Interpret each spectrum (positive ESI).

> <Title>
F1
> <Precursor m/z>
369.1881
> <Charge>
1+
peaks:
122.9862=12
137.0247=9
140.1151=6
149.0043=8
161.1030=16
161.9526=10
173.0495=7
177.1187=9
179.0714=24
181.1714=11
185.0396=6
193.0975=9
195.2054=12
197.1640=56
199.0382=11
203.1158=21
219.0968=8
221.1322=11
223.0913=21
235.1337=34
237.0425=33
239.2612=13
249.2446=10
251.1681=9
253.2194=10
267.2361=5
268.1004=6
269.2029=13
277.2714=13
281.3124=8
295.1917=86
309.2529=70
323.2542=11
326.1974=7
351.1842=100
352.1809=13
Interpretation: Tentative composition C17H30NaO7+. This scan alone may not settle the call. Much of the strong signal is not assigned to this ion. Retention 313 s.

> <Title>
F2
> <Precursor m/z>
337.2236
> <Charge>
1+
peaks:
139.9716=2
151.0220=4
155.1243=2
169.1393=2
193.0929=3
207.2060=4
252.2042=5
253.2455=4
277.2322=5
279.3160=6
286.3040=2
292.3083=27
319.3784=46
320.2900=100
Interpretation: Tentative composition C17H29N4O3+. This scan alone may not settle the call. Much of the strong signal is not assigned to this ion. Retention 353 s.

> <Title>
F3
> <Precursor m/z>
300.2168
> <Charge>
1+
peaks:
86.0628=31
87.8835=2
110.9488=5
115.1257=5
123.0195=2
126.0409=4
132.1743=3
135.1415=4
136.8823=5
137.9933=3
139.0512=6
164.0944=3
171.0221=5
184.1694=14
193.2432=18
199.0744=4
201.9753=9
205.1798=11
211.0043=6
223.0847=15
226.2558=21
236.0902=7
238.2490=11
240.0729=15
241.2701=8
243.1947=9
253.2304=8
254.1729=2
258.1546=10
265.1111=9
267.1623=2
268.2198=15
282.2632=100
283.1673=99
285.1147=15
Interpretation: Tentative composition C16H30NO4+. Much of the strong signal is not assigned to this ion. Retention 355 s.

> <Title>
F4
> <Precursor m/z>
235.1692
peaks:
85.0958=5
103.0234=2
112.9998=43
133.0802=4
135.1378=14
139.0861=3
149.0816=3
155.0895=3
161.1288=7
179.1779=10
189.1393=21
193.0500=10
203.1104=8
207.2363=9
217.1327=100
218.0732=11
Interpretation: Ion formula C15H23O2+; adduct and structure open. This scan alone may not settle the call. Much of the strong signal is not assigned to this ion. Retention 377 s.

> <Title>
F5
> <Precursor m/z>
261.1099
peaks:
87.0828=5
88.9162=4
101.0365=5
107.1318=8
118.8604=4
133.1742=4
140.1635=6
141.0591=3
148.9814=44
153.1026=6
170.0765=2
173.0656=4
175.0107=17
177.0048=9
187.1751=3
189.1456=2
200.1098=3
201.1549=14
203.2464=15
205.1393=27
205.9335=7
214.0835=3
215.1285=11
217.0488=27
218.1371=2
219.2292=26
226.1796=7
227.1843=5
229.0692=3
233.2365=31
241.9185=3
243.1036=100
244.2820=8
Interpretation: Tentative composition C13H18NaO4+. This ion alone may not settle the call. Much of the strong signal is not assigned to this ion. Retention 386 s.

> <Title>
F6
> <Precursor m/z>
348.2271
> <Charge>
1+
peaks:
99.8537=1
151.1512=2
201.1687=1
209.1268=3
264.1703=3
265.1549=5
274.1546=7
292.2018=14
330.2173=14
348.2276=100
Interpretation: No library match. Candidate ion formulas, none certain: C19H30N3O3+ 0.89. The first would be C19H29N3O3 as [M+H]+. Assuming C19H30N3O3+: main product ions: 330.2173 C19H28N3O2+, 292.2018 C16H26N3O2+, 274.1546 C15H20N3O2+, 265.1549 C14H21N2O3+, 264.1703 C14H22N3O2+. Losses from the precursor: H2O to 330.2173. Retention 393 s.

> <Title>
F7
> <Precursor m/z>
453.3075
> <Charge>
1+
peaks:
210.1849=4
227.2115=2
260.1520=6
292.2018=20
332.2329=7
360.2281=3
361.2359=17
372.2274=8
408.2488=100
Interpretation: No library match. Candidate ion formulas, none certain: C23H41N4O5+ 0.09. Losses from the precursor: C2H7N to 408.2488. Retention 394 s.

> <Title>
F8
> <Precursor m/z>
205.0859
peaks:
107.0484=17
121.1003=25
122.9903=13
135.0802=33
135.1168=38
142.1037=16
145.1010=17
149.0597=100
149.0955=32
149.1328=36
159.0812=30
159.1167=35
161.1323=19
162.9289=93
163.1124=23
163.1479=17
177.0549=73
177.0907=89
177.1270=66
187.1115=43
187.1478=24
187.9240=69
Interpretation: Tentative composition C12H13O3+. This spectrum alone may not be enough to confirm it. Retention 402 s.

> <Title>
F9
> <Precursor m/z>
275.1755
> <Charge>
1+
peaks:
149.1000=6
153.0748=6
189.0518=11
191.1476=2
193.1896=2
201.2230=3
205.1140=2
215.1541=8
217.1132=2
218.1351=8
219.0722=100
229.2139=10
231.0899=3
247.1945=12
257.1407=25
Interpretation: Tentative composition C16H23N2O2+. This scan alone may not settle the call. Much of the strong signal is not assigned to this ion. Retention 438 s.

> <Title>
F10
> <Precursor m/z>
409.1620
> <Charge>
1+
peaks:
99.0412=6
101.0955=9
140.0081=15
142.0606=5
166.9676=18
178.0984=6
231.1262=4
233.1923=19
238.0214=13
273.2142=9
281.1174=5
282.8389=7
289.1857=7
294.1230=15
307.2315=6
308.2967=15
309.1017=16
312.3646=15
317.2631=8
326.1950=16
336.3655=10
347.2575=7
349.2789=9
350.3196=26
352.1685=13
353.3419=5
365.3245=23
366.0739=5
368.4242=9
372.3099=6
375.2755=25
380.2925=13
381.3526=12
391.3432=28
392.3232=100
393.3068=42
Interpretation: Tentative composition C22H26NaO6+. Much of the strong signal is not assigned to this ion. Retention 439 s.

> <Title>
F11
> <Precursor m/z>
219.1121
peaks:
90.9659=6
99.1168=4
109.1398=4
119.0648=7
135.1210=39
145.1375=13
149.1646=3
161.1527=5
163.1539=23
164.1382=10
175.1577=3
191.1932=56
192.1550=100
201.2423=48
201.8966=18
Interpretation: Tentative composition C12H15N2O2+. This scan alone may not settle the call. Much of the strong signal is not assigned to this ion. Retention 483 s.

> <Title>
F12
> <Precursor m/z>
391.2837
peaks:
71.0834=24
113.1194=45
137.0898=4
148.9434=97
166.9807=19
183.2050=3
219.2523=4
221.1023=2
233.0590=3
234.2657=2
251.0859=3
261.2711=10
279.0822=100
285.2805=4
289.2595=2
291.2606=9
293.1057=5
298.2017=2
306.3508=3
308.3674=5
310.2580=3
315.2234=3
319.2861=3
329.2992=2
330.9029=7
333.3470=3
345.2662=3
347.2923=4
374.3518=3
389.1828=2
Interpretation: Tentative composition C24H39O4+. Much of the strong signal is not assigned to this ion. Retention 494 s.

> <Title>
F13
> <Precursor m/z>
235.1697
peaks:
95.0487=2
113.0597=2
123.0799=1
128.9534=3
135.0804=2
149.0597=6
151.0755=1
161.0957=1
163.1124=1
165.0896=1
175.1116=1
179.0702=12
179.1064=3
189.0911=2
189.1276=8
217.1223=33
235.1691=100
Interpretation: Ion C15H23O2+, likely [M+H]+ of C15H22O2; structure open. Retention 495 s.

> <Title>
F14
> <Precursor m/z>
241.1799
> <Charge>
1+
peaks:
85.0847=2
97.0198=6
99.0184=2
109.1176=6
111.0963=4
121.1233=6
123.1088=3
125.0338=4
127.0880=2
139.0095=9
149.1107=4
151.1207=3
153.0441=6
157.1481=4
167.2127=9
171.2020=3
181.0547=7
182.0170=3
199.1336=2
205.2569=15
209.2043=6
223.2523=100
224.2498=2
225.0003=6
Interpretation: Ion formula C14H25O3+; adduct and structure open. This scan alone may not settle the call. Much of the strong signal is not assigned to this ion. Retention 503 s.

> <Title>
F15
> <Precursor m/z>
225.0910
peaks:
105.0333=6 [C7H5O+ (C8H8O lost)]
165.0698=21 [C13H9+ (C2H4O2 lost)]
166.9573=5
197.0961=100 [C14H13O+ (CO lost)]
225.0910=89 [C15H13O2+ precursor]
Interpretation: Tentatively methyl 2-hydroxy-2,2-diphenylacetate, COC(=O)C(O)(c1ccccc1)c1ccccc1 (C15H14O3, [M+H-H2O]+). Estimated probability 0.51. Retention 508 s.
Possible structures for C15H14O3 [M+H-H2O]+ (probability): methyl 2-hydroxy-2,2-diphenylacetate, COC(=O)C(O)(c1ccccc1)c1ccccc1: 0.51; none of these: 0.49

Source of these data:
Organism or sample type: Homo sapiens
Mass spectrometer: LTQ Orbitrap Velos
Material: primary lung fibroblasts
Treatment: mock infection (no virus)
Method: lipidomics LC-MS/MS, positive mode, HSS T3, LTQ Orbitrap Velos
Time: 12 h
Study: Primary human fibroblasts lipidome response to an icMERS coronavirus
